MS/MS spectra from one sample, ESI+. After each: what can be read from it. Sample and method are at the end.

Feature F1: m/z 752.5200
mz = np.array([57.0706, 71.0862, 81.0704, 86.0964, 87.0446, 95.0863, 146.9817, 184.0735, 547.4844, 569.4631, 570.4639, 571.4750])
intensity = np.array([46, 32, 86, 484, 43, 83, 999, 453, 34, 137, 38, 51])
ion = ["C4H9+", "", "C6H9+", "C5H12N+", "C4H7O2+", "C7H11+", "C2H5NaO4P+", "", "", "", "", "C37H63O4+"]
-> C40H76NNaO8P+; most likely C40H76NO8P as [M+Na]+. No structure assigned. Estimated probability 0.87. Elutes at 6.5 min.

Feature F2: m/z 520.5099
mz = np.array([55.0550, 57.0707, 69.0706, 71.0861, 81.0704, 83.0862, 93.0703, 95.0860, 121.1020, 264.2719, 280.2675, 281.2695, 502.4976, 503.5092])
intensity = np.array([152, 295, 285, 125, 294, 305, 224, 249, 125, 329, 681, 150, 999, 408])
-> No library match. Formula: undetermined. Precursor loses H2O to 502.4976. By mass alone: 121.1020 C9H13+, 95.0860 C7H11+, 93.0703 C7H9+, 83.0862 C6H11+, 81.0704 C6H9+, 71.0861 C5H11+, 69.0706 C5H9+, 57.0707 C4H9+, 55.0550 C4H7+. Elutes at 6.6 min.

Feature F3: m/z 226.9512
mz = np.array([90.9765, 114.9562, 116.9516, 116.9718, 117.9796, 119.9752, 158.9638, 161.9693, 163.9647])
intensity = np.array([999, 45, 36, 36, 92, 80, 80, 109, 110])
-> Reads as inorganic or metal-containing ion. Estimated probability 0.80. Elutes at 6.6 min.

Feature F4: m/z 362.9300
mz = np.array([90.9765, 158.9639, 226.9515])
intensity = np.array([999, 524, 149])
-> Reads as salt cluster ion (C2H9O10SNa6+). Estimated probability 0.97. Elutes at 6.6 min.

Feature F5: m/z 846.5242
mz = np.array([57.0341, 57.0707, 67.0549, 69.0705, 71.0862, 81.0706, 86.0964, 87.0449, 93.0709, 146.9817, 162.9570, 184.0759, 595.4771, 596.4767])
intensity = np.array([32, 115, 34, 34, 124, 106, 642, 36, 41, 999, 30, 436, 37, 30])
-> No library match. Formula: undetermined. By mass alone: 86.0964 C5H12N+, 81.0706 C6H9+, 71.0862 C5H11+, 57.0707 C4H9+. Elutes at 6.6 min.

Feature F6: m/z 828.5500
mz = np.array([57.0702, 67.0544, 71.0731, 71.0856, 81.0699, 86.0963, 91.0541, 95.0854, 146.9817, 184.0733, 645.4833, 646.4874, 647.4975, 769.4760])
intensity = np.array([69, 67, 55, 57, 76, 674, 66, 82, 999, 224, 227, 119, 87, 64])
ion = ["C4H9+", "C5H7+", "", "C5H11+", "C6H9+", "C5H12N+", "C7H7+", "C7H11+", "C2H5NaO4P+", "", "", "", "", "C43H71NaO8P+"]
-> C46H80NNaO8P+; most likely C46H80NO8P as [M+Na]+. No structure assigned. Estimated probability 0.83. Elutes at 6.6 min.

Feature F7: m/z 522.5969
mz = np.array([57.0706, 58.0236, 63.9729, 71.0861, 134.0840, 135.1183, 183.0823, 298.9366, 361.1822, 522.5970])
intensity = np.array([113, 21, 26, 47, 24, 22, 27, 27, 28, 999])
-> Composition C36H76N+; not identified further. Elutes at 6.6 min.

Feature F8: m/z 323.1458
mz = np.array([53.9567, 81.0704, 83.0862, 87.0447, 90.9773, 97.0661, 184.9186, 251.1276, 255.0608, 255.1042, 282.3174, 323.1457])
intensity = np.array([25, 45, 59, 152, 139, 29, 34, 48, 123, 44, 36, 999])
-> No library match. Formula: undetermined. By mass alone: 87.0447 C4H7O2+, 83.0862 C6H11+, 81.0704 C6H9+. Elutes at 6.6 min.

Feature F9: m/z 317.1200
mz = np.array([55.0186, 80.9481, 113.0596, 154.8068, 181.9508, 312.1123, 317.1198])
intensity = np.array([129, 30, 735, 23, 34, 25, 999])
ion = ["C3H3O+", "", "C6H9O2+", "", "", "", "precursor"]
-> C12H22NaO8+; most likely C12H22O8 as [M+Na]+. No structure assigned. This ion alone may not settle the call. Estimated probability 0.74. Elutes at 6.6 min.

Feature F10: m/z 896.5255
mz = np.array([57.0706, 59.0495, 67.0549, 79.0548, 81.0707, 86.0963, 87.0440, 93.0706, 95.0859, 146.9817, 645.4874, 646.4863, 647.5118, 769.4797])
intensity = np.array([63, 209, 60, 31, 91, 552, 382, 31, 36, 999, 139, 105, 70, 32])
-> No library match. Formula: undetermined. By mass alone: 87.0440 C4H7O2+, 86.0963 C5H12N+, 81.0707 C6H9+, 67.0549 C5H7+, 59.0495 C3H7O+, 57.0706 C4H9+. Elutes at 6.6 min.

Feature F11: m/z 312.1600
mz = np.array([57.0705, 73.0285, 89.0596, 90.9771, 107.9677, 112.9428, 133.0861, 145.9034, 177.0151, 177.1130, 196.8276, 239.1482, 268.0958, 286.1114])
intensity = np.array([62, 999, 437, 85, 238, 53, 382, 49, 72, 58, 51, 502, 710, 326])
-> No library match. Formula: undetermined. By mass alone: 89.0596 C4H9O2+, 73.0285 C3H5O2+, 57.0705 C4H9+. Commonly read as 89.0596 (polyethylene glycol unit), though other structures fit. Elutes at 6.7 min.

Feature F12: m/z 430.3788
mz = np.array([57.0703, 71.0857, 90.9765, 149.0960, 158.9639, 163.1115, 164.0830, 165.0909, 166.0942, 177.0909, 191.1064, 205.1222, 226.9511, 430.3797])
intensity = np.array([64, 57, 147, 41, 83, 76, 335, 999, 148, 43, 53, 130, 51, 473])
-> Ion formula probably C29H49O2+. The selected precursor is its M+1 isotope peak. Estimated probability 0.70. Elutes at 6.7 min.

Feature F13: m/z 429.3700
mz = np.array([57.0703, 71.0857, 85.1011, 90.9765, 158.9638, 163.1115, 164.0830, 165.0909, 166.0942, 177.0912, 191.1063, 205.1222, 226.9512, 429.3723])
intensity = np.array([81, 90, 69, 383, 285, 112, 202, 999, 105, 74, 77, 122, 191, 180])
ion = ["C4H9+", "C5H11+", "C6H13+", "", "", "C11H15O+", "C10H12O2+•", "C10H13O2+", "", "C11H13O2+", "C12H15O2+", "C13H17O2+", "", "precursor"]
-> C29H49O2+; most likely C29H48O2 as [M+H]+. No structure assigned. Estimated probability 0.77. Elutes at 6.7 min.
Chance of each structure: Cc1c(C)c2c(c(C)c1O)CCC(C)(C=CCC(C)CCCC(C)CCCC(C)C)O2 as [M+H]+: 13% | Cc1c(C)c2c(c(C)c1O)CCC(C)(CCCC(C)CCCC(C)CCCC(C)(C)O)O2 as [M+H-H2O]+: 7% | 13-hydroxy-alpha-tocopherol, Cc1c(C)c2c(c(C)c1O)CCC(C)(CCCC(C)CCCC(C)CCCC(C)CO)O2 as [M+H-H2O]+: 4% | other: 76%

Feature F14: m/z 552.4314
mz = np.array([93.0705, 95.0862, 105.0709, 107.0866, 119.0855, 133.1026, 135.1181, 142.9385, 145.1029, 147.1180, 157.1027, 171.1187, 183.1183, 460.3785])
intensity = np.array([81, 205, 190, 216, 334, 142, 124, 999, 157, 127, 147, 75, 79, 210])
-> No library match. Formula: undetermined. By mass alone: 119.0855 C9H11+, 95.0862 C7H11+, 93.0705 C7H9+. Elutes at 6.7 min.

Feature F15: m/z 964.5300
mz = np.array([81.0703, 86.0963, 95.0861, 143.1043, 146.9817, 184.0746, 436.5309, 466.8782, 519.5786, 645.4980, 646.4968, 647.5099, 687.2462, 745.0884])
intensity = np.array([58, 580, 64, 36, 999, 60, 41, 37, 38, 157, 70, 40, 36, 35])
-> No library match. Formula: undetermined. By mass alone: 95.0861 C7H11+, 86.0963 C5H12N+, 81.0703 C6H9+. Elutes at 6.7 min.

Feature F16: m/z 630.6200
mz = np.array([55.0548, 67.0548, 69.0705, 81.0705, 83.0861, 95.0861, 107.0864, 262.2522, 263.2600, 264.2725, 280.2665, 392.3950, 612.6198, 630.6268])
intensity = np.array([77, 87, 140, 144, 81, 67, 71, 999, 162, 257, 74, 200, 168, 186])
ion = ["C4H7+", "C5H7+", "C5H9+", "C6H9+", "C6H11+", "C7H11+", "C8H11+", "C18H32N+", "", "", "", "", "", ""]
-> C42H80NO2+; most likely C42H81NO3 as [M+H-H2O]+. No structure assigned. Estimated probability 0.89. Elutes at 6.7 min.

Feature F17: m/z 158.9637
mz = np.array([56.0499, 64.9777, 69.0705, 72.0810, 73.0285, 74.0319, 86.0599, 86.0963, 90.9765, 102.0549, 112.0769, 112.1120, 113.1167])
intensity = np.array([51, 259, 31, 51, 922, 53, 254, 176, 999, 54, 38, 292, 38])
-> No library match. Formula: undetermined. Elutes at 6.7 min.

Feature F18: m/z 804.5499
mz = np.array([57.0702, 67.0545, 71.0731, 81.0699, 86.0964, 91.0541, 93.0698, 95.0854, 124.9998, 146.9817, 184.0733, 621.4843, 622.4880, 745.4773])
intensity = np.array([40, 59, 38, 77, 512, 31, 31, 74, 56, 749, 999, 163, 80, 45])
ion = ["", "C5H7+", "", "C6H9+", "C5H12N+", "", "", "C7H11+", "", "C2H5NaO4P+", "", "", "", "C41H71NaO8P+"]
-> Ion formula probably C44H80NNaO8P+. Estimated probability 0.88. Elutes at 6.7 min.

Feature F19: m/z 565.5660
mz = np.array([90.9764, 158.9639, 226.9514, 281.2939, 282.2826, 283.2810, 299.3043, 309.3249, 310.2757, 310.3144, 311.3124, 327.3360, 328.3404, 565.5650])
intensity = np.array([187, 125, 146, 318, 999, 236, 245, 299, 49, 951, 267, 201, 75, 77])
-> Ion formula probably C36H73N2O2+. The call may need more than this one scan. Some main peaks are unassigned, so the spectrum may be mixed. Elutes at 6.7 min.

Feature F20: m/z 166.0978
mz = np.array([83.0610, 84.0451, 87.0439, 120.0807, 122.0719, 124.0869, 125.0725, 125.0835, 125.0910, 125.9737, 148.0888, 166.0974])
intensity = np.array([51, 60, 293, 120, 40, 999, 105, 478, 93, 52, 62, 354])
ion = ["C4H7N2+", "C4H6NO+", "", "", "", "C6H10N3+", "", "", "", "", "", "precursor"]
-> C8H12N3O+; most likely C8H11N3O as [M+H]+. No structure assigned. Estimated probability 0.87. Elutes at 6.7 min.
Chance of each structure for C8H11N3O [M+H]+: N-(2,5-dimethylpyrimidin-4-yl)acetamide, CC(=O)Nc1nc(C)ncc1C (in silico): 9% | CC(=O)Nc1cnc(C)nc1C (in silico): 4% | CC(=O)Nc1nc(C)cnc1C (in silico): 4% | other: 83%

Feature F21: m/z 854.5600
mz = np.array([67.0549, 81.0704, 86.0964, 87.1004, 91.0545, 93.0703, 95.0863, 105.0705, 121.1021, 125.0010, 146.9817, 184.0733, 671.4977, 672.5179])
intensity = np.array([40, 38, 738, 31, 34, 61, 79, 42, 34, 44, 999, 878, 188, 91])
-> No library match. Formula: undetermined. By mass alone: 95.0863 C7H11+, 93.0703 C7H9+, 86.0964 C5H12N+. Elutes at 6.7 min.

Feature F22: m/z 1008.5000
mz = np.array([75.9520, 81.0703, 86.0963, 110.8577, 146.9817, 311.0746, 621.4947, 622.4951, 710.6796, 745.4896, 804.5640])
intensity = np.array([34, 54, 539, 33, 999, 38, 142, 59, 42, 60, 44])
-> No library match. Formula: undetermined. By mass alone: 86.0963 C5H12N+, 81.0703 C6H9+. Commonly read as 86.0963 (leucine or isoleucine immonium), though other structures fit. Elutes at 6.8 min.

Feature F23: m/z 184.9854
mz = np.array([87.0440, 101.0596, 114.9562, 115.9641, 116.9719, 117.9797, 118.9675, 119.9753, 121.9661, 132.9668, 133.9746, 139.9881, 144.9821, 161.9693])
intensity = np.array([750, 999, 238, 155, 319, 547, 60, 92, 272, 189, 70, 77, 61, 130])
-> Reads as inorganic or metal-containing ion. Estimated probability 0.80. Elutes at 6.8 min.

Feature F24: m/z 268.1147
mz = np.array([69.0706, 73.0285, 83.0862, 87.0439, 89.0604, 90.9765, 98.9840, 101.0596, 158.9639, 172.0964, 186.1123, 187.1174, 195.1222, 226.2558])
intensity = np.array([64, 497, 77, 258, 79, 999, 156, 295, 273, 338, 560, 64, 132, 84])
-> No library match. Formula: undetermined. By mass alone: 89.0604 C4H9O2+, 87.0439 C4H7O2+, 83.0862 C6H11+, 73.0285 C3H5O2+, 69.0706 C5H9+. Elutes at 6.8 min.

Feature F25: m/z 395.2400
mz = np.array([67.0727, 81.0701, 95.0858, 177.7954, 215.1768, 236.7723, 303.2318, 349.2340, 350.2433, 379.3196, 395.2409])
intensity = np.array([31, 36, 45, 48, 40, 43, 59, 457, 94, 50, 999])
ion = ["", "C6H9+", "C7H11+", "", "", "", "C20H31O2+", "C19H34NaO4+", "", "", "precursor"]
-> Ion formula probably C20H36NaO6+. Estimated probability 0.67. Elutes at 6.8 min.

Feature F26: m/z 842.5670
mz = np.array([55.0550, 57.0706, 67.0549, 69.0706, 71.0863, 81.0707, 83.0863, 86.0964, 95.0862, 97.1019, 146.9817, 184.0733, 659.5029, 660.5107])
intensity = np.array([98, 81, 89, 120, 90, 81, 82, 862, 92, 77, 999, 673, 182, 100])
ion = ["C4H7+", "C4H9+", "C5H7+", "C5H9+", "C5H11+", "C6H9+", "C6H11+", "C5H12N+", "C7H11+", "C7H13+", "C2H5NaO4P+", "", "", ""]
-> C47H82NNaO8P+; most likely C47H82NO8P as [M+Na]+. No structure assigned. Likely class: Glycerophospholipids. Estimated probability 0.82. Elutes at 6.8 min.

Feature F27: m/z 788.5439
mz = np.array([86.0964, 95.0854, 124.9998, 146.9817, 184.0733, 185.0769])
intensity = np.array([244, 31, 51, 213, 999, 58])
ion = ["C5H12N+", "", "C2H6O4P+", "", "C5H15NO4P+", ""]
-> Probably PS 36:2, C42H78NO10P, as [M+H]+. Estimated probability 0.84. Elutes at 6.8 min.

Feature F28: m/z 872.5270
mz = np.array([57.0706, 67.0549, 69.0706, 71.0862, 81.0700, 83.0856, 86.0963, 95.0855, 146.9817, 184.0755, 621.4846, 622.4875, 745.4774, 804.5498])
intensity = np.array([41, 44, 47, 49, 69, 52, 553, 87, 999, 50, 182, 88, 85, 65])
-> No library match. Formula: undetermined. By mass alone: 95.0855 C7H11+, 86.0963 C5H12N+, 83.0856 C6H11+, 81.0700 C6H9+. Elutes at 6.8 min.

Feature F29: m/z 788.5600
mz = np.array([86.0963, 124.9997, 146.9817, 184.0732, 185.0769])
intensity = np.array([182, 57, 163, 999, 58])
ion = ["C5H12N+", "", "C2H5NaO4P+", "", ""]
-> Ion formula probably C44H80NNaO7P+. Estimated probability 0.89. Elutes at 6.9 min.

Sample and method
Species: Homo sapiens
Acquired on: Q Exactive
Preparation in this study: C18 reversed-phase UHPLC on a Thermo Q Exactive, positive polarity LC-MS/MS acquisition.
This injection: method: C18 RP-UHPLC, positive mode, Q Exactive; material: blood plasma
Title: ONR HumanStudy
Tags: Sleep
